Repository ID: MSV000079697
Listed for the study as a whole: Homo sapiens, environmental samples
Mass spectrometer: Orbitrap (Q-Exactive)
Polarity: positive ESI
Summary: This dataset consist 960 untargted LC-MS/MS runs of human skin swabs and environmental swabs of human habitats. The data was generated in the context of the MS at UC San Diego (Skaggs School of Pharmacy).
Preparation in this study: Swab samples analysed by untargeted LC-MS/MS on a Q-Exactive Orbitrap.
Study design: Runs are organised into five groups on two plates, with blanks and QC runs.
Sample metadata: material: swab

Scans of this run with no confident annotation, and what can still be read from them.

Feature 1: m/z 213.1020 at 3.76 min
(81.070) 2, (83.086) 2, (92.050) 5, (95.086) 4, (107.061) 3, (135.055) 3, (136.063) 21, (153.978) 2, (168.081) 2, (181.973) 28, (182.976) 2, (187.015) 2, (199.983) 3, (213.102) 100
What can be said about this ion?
Ion formula C13H13N2O+; adduct and structure open.

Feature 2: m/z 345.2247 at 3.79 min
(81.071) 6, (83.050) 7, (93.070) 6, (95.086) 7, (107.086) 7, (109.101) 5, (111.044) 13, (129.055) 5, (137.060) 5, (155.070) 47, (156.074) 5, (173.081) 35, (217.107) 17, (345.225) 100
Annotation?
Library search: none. Tentative formulas, best first: C16H34NaO6+, score 0.09. Low-mass fragments fit 129.055 C6H9O3+, 111.044 C6H7O2+, 109.101 C8H13+, 107.086 C8H11+, 95.086 C7H11+, 93.070 C7H9+, 83.050 C5H7O+, 81.071 C6H9+.

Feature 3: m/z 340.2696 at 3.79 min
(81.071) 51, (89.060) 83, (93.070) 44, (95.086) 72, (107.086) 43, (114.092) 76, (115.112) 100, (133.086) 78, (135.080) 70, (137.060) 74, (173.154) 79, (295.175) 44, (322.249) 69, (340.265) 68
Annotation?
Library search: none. Formula: undetermined. Low-mass fragments fit 135.080 C9H11O+, 115.112 C7H15O+, 114.092 C6H12NO+, 107.086 C8H11+, 95.086 C7H11+, 93.070 C7H9+, 89.060 C4H9O2+, 81.071 C6H9+. Possible markers: 89.060 (polyethylene glycol unit).

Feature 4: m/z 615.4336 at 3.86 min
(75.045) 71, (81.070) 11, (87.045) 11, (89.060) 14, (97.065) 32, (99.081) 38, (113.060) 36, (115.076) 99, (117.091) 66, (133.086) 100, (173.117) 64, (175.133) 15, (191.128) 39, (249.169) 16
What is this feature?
[M+H]+ of C30H62O12; a weak lead is CC(O)COC(C)COC(C)COC(COCC(C)OCC(C)OC(C)CO)COCC(C)OCC(C)OC(C)CO or something close to it. (p = 0.52).
Candidates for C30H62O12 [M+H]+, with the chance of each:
- CC(O)COC(C)COC(C)COCC(COCC(C)OCC(C)OCC(C)O)OCC(C)OCC(C)OCC(C)O, p=7%
- CC(CO)OCC(C)OCC(C)OCC(C)OCC(C)OCC(C)OCC(C)OCC(C)OCC(C)OCC(O)CO (in silico), p=5%
- COCCOCC(O)COC(C)COC(C)COC(C)COC(C)COC(C)COC(C)COC(C)COC(C)CO, p=4%
- CC(O)COC(C)COC(C)COC(COCC(C)OCC(C)OC(C)CO)COCC(C)OCC(C)OC(C)CO, p=3%
- other, p=81%
Peaks:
- 75.045 C3H7O2+
- 81.070 C6H9+
- 87.045 C4H7O2+
- 89.060 C4H9O2+
- 97.065 C6H9O+
- 99.081 C6H11O+
- 113.060 C6H9O2+
- 115.076 C6H11O2+
- 117.091 C6H13O2+
- 173.117 C9H17O3+
- 175.133 C9H19O3+
- 191.128 C9H19O4+
- 249.169 C12H25O5+

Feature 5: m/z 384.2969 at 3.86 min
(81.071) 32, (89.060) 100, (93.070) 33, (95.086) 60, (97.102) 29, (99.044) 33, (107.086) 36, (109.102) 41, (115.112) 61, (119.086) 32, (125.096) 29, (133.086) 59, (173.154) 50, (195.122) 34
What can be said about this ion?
Best ion formula, uncertain: C18H42NO7+. Another ion of the same compound would help confirm this. (p = 0.65).
Peaks:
- 81.071 C6H9+
- 89.060 C4H9O2+
- 93.070 C7H9+
- 95.086 C7H11+
- 97.102 C7H13+
- 99.044 C5H7O2+
- 107.086 C8H11+
- 109.102 C8H13+
- 115.112 C7H15O+
- 119.086 C9H11+
- 125.096 C8H13O+
- 173.154 C10H21O2+
- 195.122 C8H19O5+

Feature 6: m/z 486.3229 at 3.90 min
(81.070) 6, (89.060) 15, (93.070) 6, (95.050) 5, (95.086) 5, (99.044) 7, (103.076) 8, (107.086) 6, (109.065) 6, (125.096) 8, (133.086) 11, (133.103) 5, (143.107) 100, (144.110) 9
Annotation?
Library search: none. Formula: undetermined. Low-mass fragments fit 143.107 C8H15O2+, 125.096 C8H13O+, 109.065 C7H9O+, 107.086 C8H11+, 103.076 C5H11O2+, 99.044 C5H7O2+, 95.086 C7H11+, 93.070 C7H9+, 89.060 C4H9O2+, 81.070 C6H9+.

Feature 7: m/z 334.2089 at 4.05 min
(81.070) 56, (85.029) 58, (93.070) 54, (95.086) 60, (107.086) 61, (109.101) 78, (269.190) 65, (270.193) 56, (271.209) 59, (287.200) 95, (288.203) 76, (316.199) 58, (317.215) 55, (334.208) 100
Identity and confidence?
C20H29O4+; most likely C20H28O4 as [M+H]+. No structure assigned. What was isolated is the M+1 isotope of that ion. (p = 0.86)

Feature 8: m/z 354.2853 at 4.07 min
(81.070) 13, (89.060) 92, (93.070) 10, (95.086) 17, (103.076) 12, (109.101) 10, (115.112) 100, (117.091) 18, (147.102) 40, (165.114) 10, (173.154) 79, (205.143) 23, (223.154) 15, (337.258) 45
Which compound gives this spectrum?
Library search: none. Formula: undetermined. Precursor loses NH3 to 337.258. Low-mass fragments fit 147.102 C7H15O3+, 117.091 C6H13O2+, 115.112 C7H15O+, 109.101 C8H13+, 103.076 C5H11O2+, 95.086 C7H11+, 93.070 C7H9+, 89.060 C4H9O2+, 81.070 C6H9+. Possible markers: 89.060 (polyethylene glycol unit).
